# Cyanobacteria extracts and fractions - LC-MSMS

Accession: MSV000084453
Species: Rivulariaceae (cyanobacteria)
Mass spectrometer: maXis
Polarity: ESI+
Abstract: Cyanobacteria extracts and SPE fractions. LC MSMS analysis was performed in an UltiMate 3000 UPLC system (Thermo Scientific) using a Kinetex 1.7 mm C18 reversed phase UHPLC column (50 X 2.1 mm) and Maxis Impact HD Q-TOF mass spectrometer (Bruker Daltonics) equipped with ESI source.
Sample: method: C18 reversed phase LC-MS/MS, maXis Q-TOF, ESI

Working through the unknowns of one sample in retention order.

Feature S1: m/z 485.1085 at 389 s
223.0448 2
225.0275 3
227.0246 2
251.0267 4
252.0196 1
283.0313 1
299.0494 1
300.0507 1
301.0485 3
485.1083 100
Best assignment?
Tentative composition C22H22NaO11+. This scan alone may not settle the call.

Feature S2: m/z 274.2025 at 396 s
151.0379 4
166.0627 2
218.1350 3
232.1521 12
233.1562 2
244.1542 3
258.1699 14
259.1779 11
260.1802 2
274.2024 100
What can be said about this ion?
Precursor loses C3H6 to 232.1521. Ranked ion formulas (unconfirmed): C14H28NO4+, score 0.77. Under C14H28NO4+: fragments: 258.1699 C13H24NO4+, 244.1542 C12H22NO4+, 232.1521 C11H22NO4+.

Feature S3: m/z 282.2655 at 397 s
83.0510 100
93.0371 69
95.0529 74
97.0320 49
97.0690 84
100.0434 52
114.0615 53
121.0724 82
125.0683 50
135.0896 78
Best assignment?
No confident match or formula.

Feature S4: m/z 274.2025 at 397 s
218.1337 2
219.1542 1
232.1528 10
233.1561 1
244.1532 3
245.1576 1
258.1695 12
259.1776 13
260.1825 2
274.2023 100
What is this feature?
Precursor loses C3H6 to 232.1528. Ranked ion formulas (unconfirmed): C14H28NO4+, score 0.74. Under C14H28NO4+: peaks explained: 258.1695 C13H24NO4+, 244.1532 C12H22NO4+, 232.1528 C11H22NO4+.

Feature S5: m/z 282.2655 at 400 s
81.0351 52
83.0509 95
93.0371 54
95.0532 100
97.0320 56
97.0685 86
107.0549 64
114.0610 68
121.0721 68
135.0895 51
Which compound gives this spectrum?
No confident match or formula.

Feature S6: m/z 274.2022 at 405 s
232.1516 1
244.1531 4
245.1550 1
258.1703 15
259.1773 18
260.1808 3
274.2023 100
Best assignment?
Ranked ion formulas (unconfirmed): C14H28NO4+, score 0.31.

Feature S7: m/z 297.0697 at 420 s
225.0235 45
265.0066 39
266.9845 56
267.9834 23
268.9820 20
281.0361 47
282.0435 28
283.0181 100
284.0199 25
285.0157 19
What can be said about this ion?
Likely metal adduct ion.

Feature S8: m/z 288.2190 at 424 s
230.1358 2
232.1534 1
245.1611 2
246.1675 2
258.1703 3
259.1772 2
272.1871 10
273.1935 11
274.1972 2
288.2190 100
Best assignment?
Ranked ion formulas (unconfirmed): C15H30NO4+, score 0.63. Under C15H30NO4+: main product ions: 272.1871 C14H26NO4+, 258.1703 C13H24NO4+, 232.1534 C11H22NO4+.

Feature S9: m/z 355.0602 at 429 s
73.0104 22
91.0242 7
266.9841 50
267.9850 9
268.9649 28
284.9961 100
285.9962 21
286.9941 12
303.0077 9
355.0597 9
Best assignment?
Precursor loses C5H8 to 286.9941. Ranked ion formulas (unconfirmed): C12H16N2NaO7S+, score 0.16.

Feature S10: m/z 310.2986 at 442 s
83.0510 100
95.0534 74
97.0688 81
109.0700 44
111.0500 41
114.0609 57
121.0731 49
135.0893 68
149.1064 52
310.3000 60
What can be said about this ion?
Unknown.

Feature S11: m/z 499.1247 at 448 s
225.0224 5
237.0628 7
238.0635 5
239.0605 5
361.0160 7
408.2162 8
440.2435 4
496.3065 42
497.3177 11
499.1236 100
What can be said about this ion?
Tentative composition C23H24NaO11+.

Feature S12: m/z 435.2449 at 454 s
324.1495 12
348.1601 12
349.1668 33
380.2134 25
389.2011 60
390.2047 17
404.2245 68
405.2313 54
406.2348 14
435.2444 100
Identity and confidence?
Precursor loses CH2O to 405.2313, C2H6O to 389.2011.

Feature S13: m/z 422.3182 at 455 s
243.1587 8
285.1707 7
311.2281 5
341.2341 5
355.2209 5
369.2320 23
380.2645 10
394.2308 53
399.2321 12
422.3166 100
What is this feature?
Tentative composition C27H40N3O+. This scan alone may not settle the call.

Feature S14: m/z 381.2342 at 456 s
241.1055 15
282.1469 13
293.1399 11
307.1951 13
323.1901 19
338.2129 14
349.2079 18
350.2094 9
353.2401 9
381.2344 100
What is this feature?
No annotation.

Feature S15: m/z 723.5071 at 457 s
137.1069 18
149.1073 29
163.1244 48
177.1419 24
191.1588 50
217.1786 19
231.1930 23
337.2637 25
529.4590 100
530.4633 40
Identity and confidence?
Low-mass fragments fit 137.1069 C8H13N2+.

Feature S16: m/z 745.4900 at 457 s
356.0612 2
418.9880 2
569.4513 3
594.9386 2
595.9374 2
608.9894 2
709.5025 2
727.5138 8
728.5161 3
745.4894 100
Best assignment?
Precursor loses HCl to 709.5025, C6H8O6 to 569.4513.

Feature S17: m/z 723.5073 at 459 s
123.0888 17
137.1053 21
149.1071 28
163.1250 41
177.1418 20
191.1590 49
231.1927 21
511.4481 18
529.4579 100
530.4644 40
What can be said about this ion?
No confident match or formula.

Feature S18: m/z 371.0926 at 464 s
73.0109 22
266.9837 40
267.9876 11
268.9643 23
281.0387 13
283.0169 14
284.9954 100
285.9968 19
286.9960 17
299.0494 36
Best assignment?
Probably not a sample metabolite as such: iron adduct ion, FeC14H23N2O6+. This scan alone may not settle the call.

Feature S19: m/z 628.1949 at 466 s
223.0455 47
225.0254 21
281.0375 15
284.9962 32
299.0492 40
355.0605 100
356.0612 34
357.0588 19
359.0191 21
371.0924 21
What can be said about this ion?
Ranked ion formulas (unconfirmed): C28H38NO11S2+, score 0.09.

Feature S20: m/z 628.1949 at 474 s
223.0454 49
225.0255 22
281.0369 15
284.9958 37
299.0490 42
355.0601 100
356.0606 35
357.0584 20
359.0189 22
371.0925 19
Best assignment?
Ranked ion formulas (unconfirmed): C28H38NO11S2+, score 0.11.

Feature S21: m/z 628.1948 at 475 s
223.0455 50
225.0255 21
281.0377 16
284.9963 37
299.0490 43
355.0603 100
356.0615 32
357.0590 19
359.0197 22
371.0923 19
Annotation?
Ranked ion formulas (unconfirmed): C28H38NO11S2+, score 0.11.

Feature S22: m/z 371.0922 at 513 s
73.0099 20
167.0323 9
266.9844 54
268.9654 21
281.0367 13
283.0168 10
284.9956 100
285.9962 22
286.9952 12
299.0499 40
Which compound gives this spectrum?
Probably not a sample metabolite as such: iron adduct ion, FeC14H23N2O6+. This scan alone may not settle the call.

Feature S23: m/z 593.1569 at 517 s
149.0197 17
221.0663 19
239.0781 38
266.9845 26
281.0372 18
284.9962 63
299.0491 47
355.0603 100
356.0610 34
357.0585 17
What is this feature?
Ranked ion formulas (unconfirmed): C31H26N2NaO9+, score 0.10.

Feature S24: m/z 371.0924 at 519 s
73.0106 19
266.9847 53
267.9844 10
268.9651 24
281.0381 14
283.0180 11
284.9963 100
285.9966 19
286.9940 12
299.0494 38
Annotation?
Probably not a sample metabolite as such: iron adduct ion, FeC14H23N2O6+. This scan alone may not settle the call.

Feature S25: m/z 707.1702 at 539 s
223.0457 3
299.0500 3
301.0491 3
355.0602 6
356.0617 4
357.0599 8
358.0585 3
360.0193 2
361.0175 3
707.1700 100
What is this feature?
Ranked ion formulas (unconfirmed): C32H35O16S+, score 0.37.

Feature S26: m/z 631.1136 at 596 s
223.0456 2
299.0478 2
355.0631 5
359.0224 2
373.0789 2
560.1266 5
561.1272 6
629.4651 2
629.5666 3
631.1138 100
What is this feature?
Likely inorganic or metal-containing ion. This scan alone may not settle the call.

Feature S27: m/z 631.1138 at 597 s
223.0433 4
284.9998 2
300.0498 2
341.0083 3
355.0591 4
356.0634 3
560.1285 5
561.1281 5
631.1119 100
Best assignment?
Likely inorganic or metal-containing ion. This scan alone may not settle the call.

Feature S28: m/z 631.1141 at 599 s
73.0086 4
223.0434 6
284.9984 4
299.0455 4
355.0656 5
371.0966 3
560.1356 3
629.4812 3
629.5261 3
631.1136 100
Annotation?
Likely inorganic or metal-containing ion. This scan alone may not settle the call.

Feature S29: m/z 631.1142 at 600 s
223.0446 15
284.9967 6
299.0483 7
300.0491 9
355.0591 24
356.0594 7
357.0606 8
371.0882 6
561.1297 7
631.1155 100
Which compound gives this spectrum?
Likely inorganic or metal-containing ion. This scan alone may not settle the call.

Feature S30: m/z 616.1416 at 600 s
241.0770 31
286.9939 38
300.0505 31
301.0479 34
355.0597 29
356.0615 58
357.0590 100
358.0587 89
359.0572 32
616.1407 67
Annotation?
Not annotated.

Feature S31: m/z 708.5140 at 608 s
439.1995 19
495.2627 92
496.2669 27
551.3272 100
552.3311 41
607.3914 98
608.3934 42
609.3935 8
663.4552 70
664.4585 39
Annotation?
Ranked ion formulas (unconfirmed): C37H76NO7P2+, score 0.18.

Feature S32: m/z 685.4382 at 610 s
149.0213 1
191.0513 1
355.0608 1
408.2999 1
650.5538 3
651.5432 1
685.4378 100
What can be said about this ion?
Tentative composition C42H63NaO4P+. Another ion of the same compound would help confirm this.

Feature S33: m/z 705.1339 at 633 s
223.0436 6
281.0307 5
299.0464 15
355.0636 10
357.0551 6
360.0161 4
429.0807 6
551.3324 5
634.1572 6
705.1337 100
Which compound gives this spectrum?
Ranked ion formulas (unconfirmed): C29H30NaO19+, score 0.52. Top candidate: [M+Na]+ of C29H30O19.

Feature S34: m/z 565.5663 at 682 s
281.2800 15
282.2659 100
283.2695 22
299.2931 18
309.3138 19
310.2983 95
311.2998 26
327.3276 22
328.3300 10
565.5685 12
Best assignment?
Ranked ion formulas (unconfirmed): C36H73N2O2+, score 0.08.
